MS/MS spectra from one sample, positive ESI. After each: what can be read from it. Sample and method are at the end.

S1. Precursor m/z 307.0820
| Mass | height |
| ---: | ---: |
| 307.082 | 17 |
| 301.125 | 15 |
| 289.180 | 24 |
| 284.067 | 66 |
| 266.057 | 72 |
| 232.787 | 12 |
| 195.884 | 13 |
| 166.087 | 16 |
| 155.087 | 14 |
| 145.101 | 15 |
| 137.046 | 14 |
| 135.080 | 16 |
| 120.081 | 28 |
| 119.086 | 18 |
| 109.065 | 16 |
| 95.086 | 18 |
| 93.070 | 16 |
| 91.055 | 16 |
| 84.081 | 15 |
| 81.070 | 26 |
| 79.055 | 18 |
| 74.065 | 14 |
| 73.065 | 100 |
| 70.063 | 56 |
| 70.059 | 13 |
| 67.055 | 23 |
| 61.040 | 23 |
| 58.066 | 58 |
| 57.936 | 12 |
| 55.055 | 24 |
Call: Composition C16H11N4O3+; not identified further. This scan alone may not settle the call. tR 4.3 min.

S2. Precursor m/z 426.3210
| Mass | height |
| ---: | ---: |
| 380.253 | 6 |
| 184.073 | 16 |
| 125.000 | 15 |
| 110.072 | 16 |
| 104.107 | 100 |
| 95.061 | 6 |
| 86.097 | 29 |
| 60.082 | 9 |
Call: Fragments with one fitting formula: 104.107 C5H14NO+, 95.061 C5H7N2+, 86.097 C5H12N+, 60.082 C3H10N+. Possible markers: 104.107 (choline). No formula scored well. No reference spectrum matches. tR 4.2 min.

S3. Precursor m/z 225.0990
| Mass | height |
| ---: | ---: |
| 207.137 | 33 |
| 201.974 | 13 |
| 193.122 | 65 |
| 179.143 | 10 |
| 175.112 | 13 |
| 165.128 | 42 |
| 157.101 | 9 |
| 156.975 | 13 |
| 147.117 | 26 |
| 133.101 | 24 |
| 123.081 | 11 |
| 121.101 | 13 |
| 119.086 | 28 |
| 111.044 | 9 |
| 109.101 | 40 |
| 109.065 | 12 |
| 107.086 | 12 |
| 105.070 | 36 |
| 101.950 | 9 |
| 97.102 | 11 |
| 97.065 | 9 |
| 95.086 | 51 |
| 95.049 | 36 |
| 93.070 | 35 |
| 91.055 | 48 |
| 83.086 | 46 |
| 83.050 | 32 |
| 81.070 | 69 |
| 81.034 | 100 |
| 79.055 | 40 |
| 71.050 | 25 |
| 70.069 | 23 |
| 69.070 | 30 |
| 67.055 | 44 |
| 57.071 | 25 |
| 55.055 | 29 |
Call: Fragments with one fitting formula: 95.086 C7H11+, 91.055 C7H7+, 83.086 C6H11+, 81.070 C6H9+, 67.055 C5H7+. Possible markers: 91.055 (benzyl or tropylium). No formula scored well. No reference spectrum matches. tR 4.2 min.

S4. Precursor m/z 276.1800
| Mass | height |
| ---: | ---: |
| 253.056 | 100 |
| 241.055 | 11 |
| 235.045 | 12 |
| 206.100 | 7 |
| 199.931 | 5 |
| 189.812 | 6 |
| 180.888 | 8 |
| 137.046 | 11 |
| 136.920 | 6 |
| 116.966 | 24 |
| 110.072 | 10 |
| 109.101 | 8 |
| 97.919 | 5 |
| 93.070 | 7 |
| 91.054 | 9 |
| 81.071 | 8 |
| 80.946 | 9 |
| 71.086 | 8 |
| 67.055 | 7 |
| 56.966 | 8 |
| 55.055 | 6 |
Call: Fragments with one fitting formula: 109.101 C8H13+, 91.054 C7H7+, 81.071 C6H9+, 71.086 C5H11+, 67.055 C5H7+. No formula scored well. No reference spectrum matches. tR 4.2 min.

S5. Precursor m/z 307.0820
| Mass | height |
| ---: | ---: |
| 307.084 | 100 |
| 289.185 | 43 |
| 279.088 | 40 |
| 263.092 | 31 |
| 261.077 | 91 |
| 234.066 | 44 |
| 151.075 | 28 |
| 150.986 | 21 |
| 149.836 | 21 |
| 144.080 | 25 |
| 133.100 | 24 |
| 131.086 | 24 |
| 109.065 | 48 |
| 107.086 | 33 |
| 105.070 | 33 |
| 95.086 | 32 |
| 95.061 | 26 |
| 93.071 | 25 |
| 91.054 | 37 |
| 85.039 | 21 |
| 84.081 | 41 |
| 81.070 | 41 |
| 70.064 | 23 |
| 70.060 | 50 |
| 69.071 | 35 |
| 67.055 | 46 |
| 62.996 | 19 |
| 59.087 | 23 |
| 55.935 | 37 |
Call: Mass differences fit CO to 279.088, CO2 to 263.092, CH2O2 to 261.077. Tentative composition C16H11N4O3+. This scan alone may not settle the call. tR 4.2 min.

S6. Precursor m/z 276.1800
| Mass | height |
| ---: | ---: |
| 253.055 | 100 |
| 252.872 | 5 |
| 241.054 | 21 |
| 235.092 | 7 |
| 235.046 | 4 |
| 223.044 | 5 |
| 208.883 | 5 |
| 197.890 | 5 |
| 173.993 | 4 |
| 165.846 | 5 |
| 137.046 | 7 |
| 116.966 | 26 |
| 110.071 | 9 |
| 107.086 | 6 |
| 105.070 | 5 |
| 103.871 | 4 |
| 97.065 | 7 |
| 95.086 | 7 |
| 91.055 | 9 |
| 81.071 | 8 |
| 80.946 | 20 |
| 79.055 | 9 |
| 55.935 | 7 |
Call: Fragments with one fitting formula: 107.086 C8H11+, 95.086 C7H11+, 91.055 C7H7+, 81.071 C6H9+, 79.055 C6H7+. No formula scored well. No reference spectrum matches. tR 4.2 min.

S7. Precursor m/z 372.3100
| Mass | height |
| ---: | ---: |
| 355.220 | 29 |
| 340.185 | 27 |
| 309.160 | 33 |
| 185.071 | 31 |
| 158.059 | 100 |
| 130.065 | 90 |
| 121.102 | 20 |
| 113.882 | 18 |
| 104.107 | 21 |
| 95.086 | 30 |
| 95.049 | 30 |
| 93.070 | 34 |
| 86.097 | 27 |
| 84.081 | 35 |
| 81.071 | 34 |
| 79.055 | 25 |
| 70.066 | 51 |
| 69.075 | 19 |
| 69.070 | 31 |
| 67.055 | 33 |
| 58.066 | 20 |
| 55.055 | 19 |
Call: Tentative composition C21H42NO4+. This scan alone may not settle the call. Estimated probability 0.78. tR 4.2 min.

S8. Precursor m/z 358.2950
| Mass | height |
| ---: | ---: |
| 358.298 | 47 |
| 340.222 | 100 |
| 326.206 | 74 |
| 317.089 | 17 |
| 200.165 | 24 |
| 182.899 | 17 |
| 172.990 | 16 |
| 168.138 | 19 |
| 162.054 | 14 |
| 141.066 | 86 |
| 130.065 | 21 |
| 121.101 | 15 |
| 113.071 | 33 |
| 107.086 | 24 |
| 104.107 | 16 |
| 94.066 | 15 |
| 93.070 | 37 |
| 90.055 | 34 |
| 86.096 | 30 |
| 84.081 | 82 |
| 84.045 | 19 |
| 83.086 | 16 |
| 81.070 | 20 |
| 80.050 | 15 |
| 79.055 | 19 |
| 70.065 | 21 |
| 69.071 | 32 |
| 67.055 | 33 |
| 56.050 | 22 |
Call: Tentative composition C20H40NO4+. This scan alone may not settle the call. Estimated probability 0.79. tR 4.2 min.

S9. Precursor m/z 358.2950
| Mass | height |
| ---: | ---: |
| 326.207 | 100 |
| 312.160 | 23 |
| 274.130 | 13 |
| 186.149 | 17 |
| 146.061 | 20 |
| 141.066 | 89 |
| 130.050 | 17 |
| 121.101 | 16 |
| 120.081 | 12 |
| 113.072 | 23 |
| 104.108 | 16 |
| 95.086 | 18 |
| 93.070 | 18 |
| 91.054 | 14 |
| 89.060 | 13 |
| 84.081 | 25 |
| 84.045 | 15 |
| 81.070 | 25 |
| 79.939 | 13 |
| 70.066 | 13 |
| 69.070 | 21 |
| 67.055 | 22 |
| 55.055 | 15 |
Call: Tentative composition C20H40NO4+. This scan alone may not settle the call. tR 4.2 min.

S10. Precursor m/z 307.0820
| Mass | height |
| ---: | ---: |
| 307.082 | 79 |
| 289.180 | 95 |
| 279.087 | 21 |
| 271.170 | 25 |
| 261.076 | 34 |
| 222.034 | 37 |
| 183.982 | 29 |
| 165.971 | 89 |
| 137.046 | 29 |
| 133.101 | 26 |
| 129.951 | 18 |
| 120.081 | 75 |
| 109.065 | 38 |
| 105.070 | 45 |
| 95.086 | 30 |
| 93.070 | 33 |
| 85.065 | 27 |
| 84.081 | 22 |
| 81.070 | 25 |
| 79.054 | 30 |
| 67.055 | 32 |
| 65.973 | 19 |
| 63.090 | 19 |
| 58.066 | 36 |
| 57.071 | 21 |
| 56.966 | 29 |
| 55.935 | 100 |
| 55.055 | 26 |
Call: Mass differences fit CO to 279.087, CH2O2 to 261.076. Fragments with one fitting formula: 105.070 C8H9+, 93.070 C7H9+, 79.054 C6H7+, 67.055 C5H7+, 58.066 C3H8N+. No formula scored well. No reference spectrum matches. tR 4.3 min.

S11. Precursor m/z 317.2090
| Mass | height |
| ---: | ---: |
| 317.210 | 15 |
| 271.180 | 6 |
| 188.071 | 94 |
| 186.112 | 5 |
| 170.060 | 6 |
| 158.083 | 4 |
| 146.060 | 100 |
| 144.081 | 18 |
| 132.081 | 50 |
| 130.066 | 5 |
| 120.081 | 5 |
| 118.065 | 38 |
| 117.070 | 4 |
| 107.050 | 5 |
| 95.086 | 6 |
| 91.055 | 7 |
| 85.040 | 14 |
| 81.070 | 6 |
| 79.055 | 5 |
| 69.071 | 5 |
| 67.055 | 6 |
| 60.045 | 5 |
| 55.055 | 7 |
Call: Tentative composition C20H29O3+. This scan alone may not settle the call. Some main peaks are unassigned, so the spectrum may be mixed. tR 4.3 min.

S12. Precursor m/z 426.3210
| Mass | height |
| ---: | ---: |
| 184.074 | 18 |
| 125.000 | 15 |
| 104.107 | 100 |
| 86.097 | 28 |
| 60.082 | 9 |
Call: Fragments with one fitting formula: 104.107 C5H14NO+, 86.097 C5H12N+, 60.082 C3H10N+. Possible markers: 104.107 (choline). No formula scored well. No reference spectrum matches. tR 4.2 min.

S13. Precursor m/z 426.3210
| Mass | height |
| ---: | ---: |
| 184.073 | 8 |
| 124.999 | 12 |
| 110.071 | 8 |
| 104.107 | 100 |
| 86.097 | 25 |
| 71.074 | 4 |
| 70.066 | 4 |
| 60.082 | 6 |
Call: Fragments with one fitting formula: 104.107 C5H14NO+, 86.097 C5H12N+, 60.082 C3H10N+. Possible markers: 104.107 (choline). No formula scored well. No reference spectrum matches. tR 4.3 min.

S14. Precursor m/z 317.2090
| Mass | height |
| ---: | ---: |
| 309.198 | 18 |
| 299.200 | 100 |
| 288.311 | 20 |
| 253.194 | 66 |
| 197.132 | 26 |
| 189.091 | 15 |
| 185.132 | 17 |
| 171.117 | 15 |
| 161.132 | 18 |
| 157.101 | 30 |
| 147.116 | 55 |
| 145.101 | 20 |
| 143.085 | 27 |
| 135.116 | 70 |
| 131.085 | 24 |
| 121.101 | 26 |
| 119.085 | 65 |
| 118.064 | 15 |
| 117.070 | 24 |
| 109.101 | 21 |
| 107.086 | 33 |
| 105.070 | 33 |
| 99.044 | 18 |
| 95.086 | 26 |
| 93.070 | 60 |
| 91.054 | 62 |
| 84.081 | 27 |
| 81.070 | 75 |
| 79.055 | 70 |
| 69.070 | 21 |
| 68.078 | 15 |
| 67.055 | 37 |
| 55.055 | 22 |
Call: Mass differences fit H2O to 299.200, CH2O2 + H2O to 253.194. Fragments with one fitting formula: 93.070 C7H9+, 91.054 C7H7+, 81.070 C6H9+, 79.055 C6H7+, 67.055 C5H7+. Possible markers: 91.054 (benzyl or tropylium). No formula scored well. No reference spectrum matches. tR 4.2 min.

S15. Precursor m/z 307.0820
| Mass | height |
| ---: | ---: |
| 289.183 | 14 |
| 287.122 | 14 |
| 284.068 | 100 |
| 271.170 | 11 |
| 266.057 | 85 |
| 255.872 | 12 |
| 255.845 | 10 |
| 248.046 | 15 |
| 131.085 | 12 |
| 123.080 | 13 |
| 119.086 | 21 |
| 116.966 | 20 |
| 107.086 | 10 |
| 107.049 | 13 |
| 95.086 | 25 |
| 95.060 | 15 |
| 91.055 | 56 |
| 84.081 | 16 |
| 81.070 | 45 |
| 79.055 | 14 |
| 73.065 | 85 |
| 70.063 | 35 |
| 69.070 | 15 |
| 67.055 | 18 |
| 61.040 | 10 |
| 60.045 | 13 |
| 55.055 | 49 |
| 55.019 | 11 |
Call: Composition C16H11N4O3+; not identified further. This scan alone may not settle the call. tR 4.3 min.

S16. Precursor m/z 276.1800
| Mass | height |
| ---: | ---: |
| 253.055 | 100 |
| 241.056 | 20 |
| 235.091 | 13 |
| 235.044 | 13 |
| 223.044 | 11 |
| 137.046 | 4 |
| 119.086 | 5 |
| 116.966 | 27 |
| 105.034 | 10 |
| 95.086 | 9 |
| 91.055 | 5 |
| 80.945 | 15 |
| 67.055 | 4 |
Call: Tentative composition C13H26NO5+. The call may need more than this one scan. Some main peaks are unassigned, so the spectrum may be mixed. tR 4.2 min.

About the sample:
Species: Papio
Mass spectrometer: Q Exactive
Preparation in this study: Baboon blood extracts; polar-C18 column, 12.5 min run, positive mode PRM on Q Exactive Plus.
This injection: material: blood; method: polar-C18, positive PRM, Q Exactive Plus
Title: Massive UTEP BB Pos PRM 04192019
MassIVE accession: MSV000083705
